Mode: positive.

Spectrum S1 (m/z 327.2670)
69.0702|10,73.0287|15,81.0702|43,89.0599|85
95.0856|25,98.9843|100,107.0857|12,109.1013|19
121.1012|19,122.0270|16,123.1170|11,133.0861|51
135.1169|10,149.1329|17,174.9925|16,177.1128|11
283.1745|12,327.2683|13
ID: Best ion formula, uncertain: C23H35O+. A better scan would help confirm this. Some main peaks are unassigned, so the spectrum may be mixed. RT 4.6 min.

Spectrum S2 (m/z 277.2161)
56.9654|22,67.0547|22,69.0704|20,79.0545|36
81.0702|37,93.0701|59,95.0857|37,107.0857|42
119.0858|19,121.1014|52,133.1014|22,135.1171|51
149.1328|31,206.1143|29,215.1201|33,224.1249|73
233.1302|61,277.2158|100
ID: The ion is C18H29O2+. Class: Fatty Acyls. RT 4.6 min.
Peaks: m/z 67.0547 C5H7+ | m/z 69.0704 C5H9+ | m/z 79.0545 C6H7+ | m/z 81.0702 C6H9+ | m/z 93.0701 C7H9+ | m/z 95.0857 C7H11+ | m/z 107.0857 C8H11+ | m/z 119.0858 C9H11+ | m/z 121.1014 C9H13+ | m/z 133.1014 C10H13+ | m/z 135.1171 C10H15+ | m/z 149.1328 C11H17+ | m/z 277.2158 C18H29O2+ (precursor)

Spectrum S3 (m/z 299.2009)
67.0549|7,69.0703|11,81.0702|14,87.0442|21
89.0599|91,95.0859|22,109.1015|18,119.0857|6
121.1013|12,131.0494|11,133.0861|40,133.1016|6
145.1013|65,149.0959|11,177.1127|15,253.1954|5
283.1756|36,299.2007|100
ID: C20H27O2+; most likely C20H26O2 as [M+H]+. No structure assigned. RT 4.6 min.
Possible structures (probability): CC(C)(O)c1ccc2c(c1)CCC1C(C)(C(=O)O)CCCC21C as [M+H-H2O]+ (0.17) | C=C(C)c1ccc2c(c1)CCC1C(C)(C(=O)O)CCCC21C as [M+H]+ (0.12) | C=CCc1ccc2c(c1)CCC1C(C)(C(=O)O)CCCC21C as [M+H]+ (0.07) | something else (0.64)
Peaks: m/z 67.0549 C5H7+ | m/z 69.0703 C5H9+ | m/z 81.0702 C6H9+ | m/z 87.0442 C4H7O2+ | m/z 95.0859 C7H11+ | m/z 109.1015 C8H13+ | m/z 119.0857 C9H11+ | m/z 121.1013 C9H13+ | m/z 131.0494 C9H7O+ | m/z 133.1016 C10H13+ | m/z 145.1013 C11H13+ | m/z 149.0959 C10H13O+ | m/z 253.1954 C19H25+ loss of CH2O2 | m/z 299.2007 C20H27O2+ (precursor)

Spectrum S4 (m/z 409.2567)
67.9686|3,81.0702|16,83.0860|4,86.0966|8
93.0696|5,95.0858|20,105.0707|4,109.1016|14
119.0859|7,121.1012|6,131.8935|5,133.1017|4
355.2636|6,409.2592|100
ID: Fragments with one fitting formula: 133.1017 C10H13+, 121.1012 C9H13+, 119.0859 C9H11+, 109.1016 C8H13+, 105.0707 C8H9+, 95.0858 C7H11+, 93.0696 C7H9+, 86.0966 C5H12N+, 83.0860 C6H11+, 81.0702 C6H9+. RT 4.6 min.

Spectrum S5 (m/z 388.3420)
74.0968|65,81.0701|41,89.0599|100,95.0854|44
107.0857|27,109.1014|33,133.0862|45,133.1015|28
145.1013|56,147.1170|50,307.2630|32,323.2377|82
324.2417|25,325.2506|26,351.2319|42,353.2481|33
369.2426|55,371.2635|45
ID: Best ion formula, uncertain: C22H46NO4+. RT 4.7 min.
Peaks: m/z 81.0701 C6H9+ | m/z 95.0854 C7H11+ | m/z 107.0857 C8H11+ | m/z 109.1014 C8H13+ | m/z 133.1015 C10H13+ | m/z 145.1013 C11H13+ | m/z 147.1170 C11H15+ | m/z 307.2630 C20H35O2+ loss of C2H11NO2

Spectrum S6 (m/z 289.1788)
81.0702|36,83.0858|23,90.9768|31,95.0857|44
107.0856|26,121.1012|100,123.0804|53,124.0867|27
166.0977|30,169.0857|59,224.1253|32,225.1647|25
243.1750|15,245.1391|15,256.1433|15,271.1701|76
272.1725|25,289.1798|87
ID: C18H25O3+; most likely C18H24O3 as [M+H]+. No structure assigned. RT 4.7 min.
Peaks: m/z 81.0702 C6H9+ | m/z 83.0858 C6H11+ | m/z 95.0857 C7H11+ | m/z 107.0856 C8H11+ | m/z 121.1012 C9H13+ | m/z 123.0804 C8H11O+ | m/z 169.0857 C9H13O3+ | m/z 225.1647 C17H21+ loss of CH2O2 + H2O | m/z 243.1750 C17H23O+ loss of CH2O2 | m/z 271.1701 C18H23O2+ loss of H2O | m/z 289.1798 C18H25O3+ (precursor)

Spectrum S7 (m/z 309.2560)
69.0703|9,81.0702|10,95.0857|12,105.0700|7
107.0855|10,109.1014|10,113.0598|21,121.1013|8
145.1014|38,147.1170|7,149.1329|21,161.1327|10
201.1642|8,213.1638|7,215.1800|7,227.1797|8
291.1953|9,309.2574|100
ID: Best ion formula, uncertain: C23H33+. May be an in-source fragment. RT 4.8 min.
Peaks: m/z 69.0703 C5H9+ | m/z 81.0702 C6H9+ | m/z 95.0857 C7H11+ | m/z 105.0700 C8H9+ | m/z 107.0855 C8H11+ | m/z 109.1014 C8H13+ | m/z 121.1013 C9H13+ | m/z 145.1014 C11H13+ | m/z 147.1170 C11H15+ | m/z 149.1329 C11H17+ | m/z 161.1327 C12H17+ | m/z 201.1642 C15H21+ | m/z 213.1638 C16H21+ loss of C7H12 | m/z 215.1800 C16H23+ loss of C7H10 | m/z 227.1797 C17H23+ loss of C6H10 | m/z 309.2574 C23H33+ (precursor)

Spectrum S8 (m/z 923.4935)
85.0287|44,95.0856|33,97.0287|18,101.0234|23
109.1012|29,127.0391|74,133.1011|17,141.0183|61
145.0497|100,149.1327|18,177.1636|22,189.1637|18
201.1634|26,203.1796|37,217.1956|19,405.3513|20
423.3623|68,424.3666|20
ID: Fragments with one fitting formula: 149.1327 C11H17+, 133.1011 C10H13+, 109.1012 C8H13+, 101.0234 C4H5O3+, 95.0856 C7H11+, 85.0287 C4H5O2+. RT 4.8 min.

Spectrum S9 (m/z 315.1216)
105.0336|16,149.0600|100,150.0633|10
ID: Tentatively Diethylene glycol dibenzoate, O=C(OCCOCCOC(=O)c1ccccc1)c1ccccc1 (C18H18O5, [M+H]+). RT 4.8 min.
Possible structures for C18H18O5 [M+H]+ (probability): Diethylene glycol dibenzoate, O=C(OCCOCCOC(=O)c1ccccc1)c1ccccc1 (0.52) | something else (0.48)
Peaks: m/z 105.0336 C7H5O+ | m/z 149.0600 C9H9O2+

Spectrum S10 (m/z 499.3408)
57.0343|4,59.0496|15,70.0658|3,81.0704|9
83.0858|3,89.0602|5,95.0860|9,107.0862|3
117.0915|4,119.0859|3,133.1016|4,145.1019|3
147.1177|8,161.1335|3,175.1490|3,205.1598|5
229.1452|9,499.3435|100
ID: Fragments with one fitting formula: 161.1335 C12H17+, 147.1177 C11H15+, 145.1019 C11H13+, 133.1016 C10H13+, 119.0859 C9H11+, 117.0915 C6H13O2+, 107.0862 C8H11+, 95.0860 C7H11+, 89.0602 C4H9O2+, 83.0858 C6H11+, 81.0704 C6H9+, 70.0658 C4H8N+, 59.0496 C3H7O+, 57.0343 C3H5O+. RT 4.9 min.

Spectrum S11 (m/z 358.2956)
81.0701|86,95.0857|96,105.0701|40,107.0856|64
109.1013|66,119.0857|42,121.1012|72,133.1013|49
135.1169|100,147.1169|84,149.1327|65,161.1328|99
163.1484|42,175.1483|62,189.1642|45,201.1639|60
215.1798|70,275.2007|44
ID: C20H40NO4+; most likely C20H36O4 as [M+NH4]+. No structure assigned. A better scan would help confirm this. RT 4.9 min.
Peaks: m/z 81.0701 C6H9+ | m/z 95.0857 C7H11+ | m/z 105.0701 C8H9+ | m/z 107.0856 C8H11+ | m/z 109.1013 C8H13+ | m/z 119.0857 C9H11+ | m/z 121.1012 C9H13+ | m/z 133.1013 C10H13+ | m/z 135.1169 C10H15+ | m/z 147.1169 C11H15+ | m/z 149.1327 C11H17+ | m/z 161.1328 C12H17+ | m/z 163.1484 C12H19+ | m/z 175.1483 C13H19+ | m/z 189.1642 C14H21+

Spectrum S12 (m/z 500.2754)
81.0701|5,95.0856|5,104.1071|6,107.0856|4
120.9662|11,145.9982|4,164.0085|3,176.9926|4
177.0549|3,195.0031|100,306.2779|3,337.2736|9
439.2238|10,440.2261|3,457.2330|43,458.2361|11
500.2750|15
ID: C23H44NNaO7P+; most likely C23H44NO7P as [M+Na]+. No structure assigned. Class: Glycerophospholipids. RT 5.0 min.
Possible structures for C23H44NO7P [M+Na]+ (probability): GP-NAE 18:2, CCCCCC=CCC=CCCCCCCCC(=O)NCCOP(=O)(O)OCC(O)CO (0.24) | something else (0.76)
Peaks: m/z 81.0701 C6H9+ | m/z 95.0856 C7H11+ | m/z 104.1071 C5H14NO+ | m/z 195.0031 C3H9NaO6P+ | m/z 439.2238 C21H37NaO6P+ loss of C2H7NO | m/z 457.2330 C21H39NaO7P+ loss of C2H5N | m/z 500.2750 C23H44NNaO7P+ (precursor)

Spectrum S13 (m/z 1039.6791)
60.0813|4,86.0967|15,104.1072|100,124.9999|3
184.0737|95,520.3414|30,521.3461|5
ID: Best ion formula, uncertain: C52H101N2O14P2+. Class: Glycerophospholipids. RT 5.1 min.
Peaks: m/z 86.0967 C5H12N+ | m/z 104.1072 C5H14NO+ | m/z 184.0737 C5H15NO4P+

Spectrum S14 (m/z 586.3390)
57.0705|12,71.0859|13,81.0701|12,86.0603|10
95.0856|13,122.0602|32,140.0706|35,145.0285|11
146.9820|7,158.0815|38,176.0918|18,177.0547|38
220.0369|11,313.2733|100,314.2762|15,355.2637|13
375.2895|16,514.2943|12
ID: Best ion formula, uncertain: C26H53NO11P+. RT 5.1 min.
Peaks: m/z 57.0705 C4H9+ | m/z 71.0859 C5H11+ | m/z 81.0701 C6H9+ | m/z 86.0603 C4H8NO+ | m/z 95.0856 C7H11+ | m/z 122.0602 C7H8NO+ | m/z 140.0706 C7H10NO2+ | m/z 145.0285 C9H5O2+ | m/z 158.0815 C7H12NO3+ | m/z 176.0918 C7H14NO4+ | m/z 177.0547 C10H9O3+ | m/z 220.0369 C7H11NO5P+ | m/z 313.2733 C19H37O3+ | m/z 355.2637 C24H35O2+ | m/z 375.2895 C24H39O3+ | m/z 514.2943 C26H45NO7P+ loss of H8O4

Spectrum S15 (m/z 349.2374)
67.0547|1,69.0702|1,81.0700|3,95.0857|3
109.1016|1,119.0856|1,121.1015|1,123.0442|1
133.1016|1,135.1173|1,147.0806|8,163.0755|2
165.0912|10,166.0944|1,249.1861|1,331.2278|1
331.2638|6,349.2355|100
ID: Mass differences fit H2O to 331.2278. Fragments with one fitting formula: 135.1173 C10H15+, 133.1016 C10H13+, 121.1015 C9H13+, 119.0856 C9H11+, 109.1016 C8H13+, 95.0857 C7H11+, 81.0700 C6H9+, 69.0702 C5H9+, 67.0547 C5H7+. RT 5.1 min.

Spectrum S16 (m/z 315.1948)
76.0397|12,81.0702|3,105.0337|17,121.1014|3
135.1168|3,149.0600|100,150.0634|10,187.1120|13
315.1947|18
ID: C20H27O3+; most likely C20H26O3 as [M+H]+. No structure assigned. RT 5.1 min.
Possible structures for C20H26O3 [M+H]+ (probability): CC(C)c1ccc2c(c1)C(=O)CC1C(C)(C(=O)O)CCCC21C (0.25) | CC(C)c1ccc2c(c1)C(=O)CC1C(C)(OC=O)CCCC21C (0.12) | C=C(CO)c1ccc2c(c1)CCC1C(C)(C(=O)O)CCCC21C (0.07) | Estradiol acetate, CC(=O)Oc1ccc2c(c1)CCC1C2CCC2(C)C(O)CCC12 (0.05) | CC(C)c1c(O)ccc2c1C=CC1C(C)(C(=O)O)CCCC21C (0.03) | something else (0.48)
Peaks: m/z 105.0337 C7H5O+ | m/z 149.0600 C9H9O2+ | m/z 187.1120 C13H15O+ | m/z 315.1947 C20H27O3+ (precursor)

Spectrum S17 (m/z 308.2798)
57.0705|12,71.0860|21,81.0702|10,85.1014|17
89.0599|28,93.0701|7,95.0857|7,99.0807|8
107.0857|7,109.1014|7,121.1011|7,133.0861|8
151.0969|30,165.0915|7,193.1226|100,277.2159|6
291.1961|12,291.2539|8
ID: C16H38NO4+; most likely C16H34O4 as [M+NH4]+. No structure assigned. RT 5.1 min.
Possible structures for C16H34O4 [M+NH4]+ (probability): 2-[2-(2-decoxyethoxy)ethoxy]ethanol, CCCCCCCCCCOCCOCCOCCO (0.10) | 2-[2-[2-(7-methylnonoxy)ethoxy]ethoxy]ethanol, CCC(C)CCCCCCOCCOCCOCCO (0.04) | 2-[2-[2-(3-methylnonoxy)ethoxy]ethoxy]ethanol, CCCCCCC(C)CCOCCOCCOCCO (0.04) | 2-[2-[2-(8-methylnonoxy)ethoxy]ethoxy]ethanol, CC(C)CCCCCCCOCCOCCOCCO (0.03) | 2-[2-[2-(2-methylnonoxy)ethoxy]ethoxy]ethanol, CCCCCCCC(C)COCCOCCOCCO (0.03) | something else (0.76)
Peaks: m/z 57.0705 C4H9+ | m/z 71.0860 C5H11+ | m/z 81.0702 C6H9+ | m/z 85.1014 C6H13+ | m/z 93.0701 C7H9+ | m/z 95.0857 C7H11+ | m/z 99.0807 C6H11O+ | m/z 107.0857 C8H11+ | m/z 109.1014 C8H13+ | m/z 121.1011 C9H13+ | m/z 151.0969 C6H15O4+ | m/z 291.2539 C16H35O4+ loss of NH3

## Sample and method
Species: Mus musculus
Mass spectrometer: QExactive
Preparation in this study: Fecal pellets dried, homogenized, extracted with 50% methanol, resuspended in 50:50 methanol/water. UHPLC Kinetex C18 with water/acetonitrile 0.1% formic acid gradient, Q Exactive, positive mode, data-dependent MS2.
Material: feces
Time: 1 week
Strain: DBA/2J
Data set: Mouse Paroxetine administration
Repository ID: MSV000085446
